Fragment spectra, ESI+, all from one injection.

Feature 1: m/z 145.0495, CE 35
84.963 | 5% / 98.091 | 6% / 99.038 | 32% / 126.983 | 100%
Ion formula C6H9O4+; adduct and structure open. This scan alone may not settle the call. Some main peaks are unassigned, so the spectrum may be mixed. RT = 500 s

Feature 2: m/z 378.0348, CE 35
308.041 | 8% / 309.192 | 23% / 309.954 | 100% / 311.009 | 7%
Likely inorganic or metal-containing ion. This scan alone may not settle the call. RT = 501 s

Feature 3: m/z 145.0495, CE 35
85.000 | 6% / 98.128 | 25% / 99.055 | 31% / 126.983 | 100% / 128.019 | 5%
Ion formula probably C6H9O4+. Some main peaks are unassigned, so the spectrum may be mixed. RT = 502 s

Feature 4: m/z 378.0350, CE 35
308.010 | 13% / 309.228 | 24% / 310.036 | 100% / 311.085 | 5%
Likely inorganic or metal-containing ion. This scan alone may not settle the call. RT = 503 s

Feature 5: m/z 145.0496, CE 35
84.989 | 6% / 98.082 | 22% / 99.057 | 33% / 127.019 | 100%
Ion formula C6H9O4+; adduct and structure open. This scan alone may not settle the call. Some main peaks are unassigned, so the spectrum may be mixed. RT = 503 s

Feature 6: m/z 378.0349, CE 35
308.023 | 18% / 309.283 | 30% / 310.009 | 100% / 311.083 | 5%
Likely inorganic or metal-containing ion. This scan alone may not settle the call. RT = 505 s

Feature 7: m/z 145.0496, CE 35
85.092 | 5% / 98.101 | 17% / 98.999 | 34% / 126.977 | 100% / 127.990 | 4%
Ion formula probably C6H9O4+. Some main peaks are unassigned, so the spectrum may be mixed. RT = 505 s

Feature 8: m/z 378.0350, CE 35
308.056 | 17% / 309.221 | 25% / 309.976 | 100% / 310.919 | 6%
Likely inorganic or metal-containing ion. This scan alone may not settle the call. RT = 507 s

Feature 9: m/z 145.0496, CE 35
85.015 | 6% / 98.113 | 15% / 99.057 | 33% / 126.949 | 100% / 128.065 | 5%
Ion formula probably C6H9O4+. Some main peaks are unassigned, so the spectrum may be mixed. RT = 507 s

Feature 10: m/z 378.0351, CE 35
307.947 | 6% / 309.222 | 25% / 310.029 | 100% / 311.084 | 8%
Likely inorganic or metal-containing ion. This scan alone may not settle the call. RT = 509 s

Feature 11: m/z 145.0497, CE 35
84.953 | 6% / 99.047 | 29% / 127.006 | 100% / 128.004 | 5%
Ion formula probably C6H9O4+. Some main peaks are unassigned, so the spectrum may be mixed. RT = 509 s

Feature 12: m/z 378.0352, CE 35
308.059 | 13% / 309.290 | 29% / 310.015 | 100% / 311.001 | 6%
Likely inorganic or metal-containing ion. This scan alone may not settle the call. RT = 511 s

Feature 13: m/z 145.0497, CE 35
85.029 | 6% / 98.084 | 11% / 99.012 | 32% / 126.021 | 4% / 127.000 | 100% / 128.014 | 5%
Ion formula C6H9O4+; adduct and structure open. This scan alone may not settle the call. Some main peaks are unassigned, so the spectrum may be mixed. RT = 511 s

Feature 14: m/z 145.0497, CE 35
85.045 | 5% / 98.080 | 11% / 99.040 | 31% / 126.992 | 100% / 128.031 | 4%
Ion formula probably C6H9O4+. This scan alone may not settle the call. Some main peaks are unassigned, so the spectrum may be mixed. RT = 513 s

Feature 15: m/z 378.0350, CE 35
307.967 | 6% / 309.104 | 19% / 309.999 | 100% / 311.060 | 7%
Likely inorganic or metal-containing ion. This scan alone may not settle the call. RT = 515 s

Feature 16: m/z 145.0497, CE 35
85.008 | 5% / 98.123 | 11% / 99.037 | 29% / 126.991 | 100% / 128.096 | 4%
Ion formula probably C6H9O4+. This scan alone may not settle the call. Some main peaks are unassigned, so the spectrum may be mixed. RT = 515 s

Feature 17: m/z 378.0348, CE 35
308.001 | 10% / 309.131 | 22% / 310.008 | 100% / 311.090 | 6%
Likely inorganic or metal-containing ion. This scan alone may not settle the call. RT = 517 s

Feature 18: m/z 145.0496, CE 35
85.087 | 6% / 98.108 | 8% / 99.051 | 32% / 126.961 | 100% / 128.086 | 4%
Ion formula C6H9O4+; adduct and structure open. Some main peaks are unassigned, so the spectrum may be mixed. RT = 517 s

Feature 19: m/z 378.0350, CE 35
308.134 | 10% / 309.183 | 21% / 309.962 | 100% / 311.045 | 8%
Likely inorganic or metal-containing ion. This scan alone may not settle the call. RT = 518 s

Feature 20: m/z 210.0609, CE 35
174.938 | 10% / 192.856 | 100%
Likely inorganic or metal-containing ion. This scan alone may not settle the call. RT = 519 s

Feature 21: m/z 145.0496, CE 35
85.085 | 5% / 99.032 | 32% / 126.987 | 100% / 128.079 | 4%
Ion formula probably C6H9O4+. This scan alone may not settle the call. Some main peaks are unassigned, so the spectrum may be mixed. RT = 519 s

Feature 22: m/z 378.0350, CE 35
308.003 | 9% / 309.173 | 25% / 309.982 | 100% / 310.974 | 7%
Likely inorganic or metal-containing ion. This scan alone may not settle the call. RT = 520 s

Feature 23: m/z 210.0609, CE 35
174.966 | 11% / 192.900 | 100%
Likely inorganic or metal-containing ion. This scan alone may not settle the call. RT = 521 s

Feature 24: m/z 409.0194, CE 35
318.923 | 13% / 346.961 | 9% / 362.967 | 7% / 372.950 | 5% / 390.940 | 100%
Likely inorganic or metal-containing ion. This scan alone may not settle the call. RT = 521 s

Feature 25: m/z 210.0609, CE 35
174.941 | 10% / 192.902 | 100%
Likely inorganic or metal-containing ion. This scan alone may not settle the call. RT = 522 s

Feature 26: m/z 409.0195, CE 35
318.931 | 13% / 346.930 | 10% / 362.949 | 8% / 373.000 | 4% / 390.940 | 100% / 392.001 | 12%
Likely inorganic or metal-containing ion. This scan alone may not settle the call. RT = 522 s

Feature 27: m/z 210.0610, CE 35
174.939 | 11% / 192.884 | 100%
Likely inorganic or metal-containing ion. This scan alone may not settle the call. RT = 524 s

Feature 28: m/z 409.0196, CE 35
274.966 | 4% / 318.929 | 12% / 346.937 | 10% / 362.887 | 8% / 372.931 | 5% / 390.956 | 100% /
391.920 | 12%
Likely inorganic or metal-containing ion. This scan alone may not settle the call. RT = 524 s

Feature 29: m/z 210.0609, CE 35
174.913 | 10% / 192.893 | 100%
Likely inorganic or metal-containing ion. This scan alone may not settle the call. RT = 525 s

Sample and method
Listed for the study as a whole: Jatropha curcas, blank sample
Instrument: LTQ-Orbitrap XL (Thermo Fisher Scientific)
Sample metadata: dev stage: stage 4; tissue: fruit; isolate: KDRI2022_SE15_JC0004; organism: Jatropha curcas
Project: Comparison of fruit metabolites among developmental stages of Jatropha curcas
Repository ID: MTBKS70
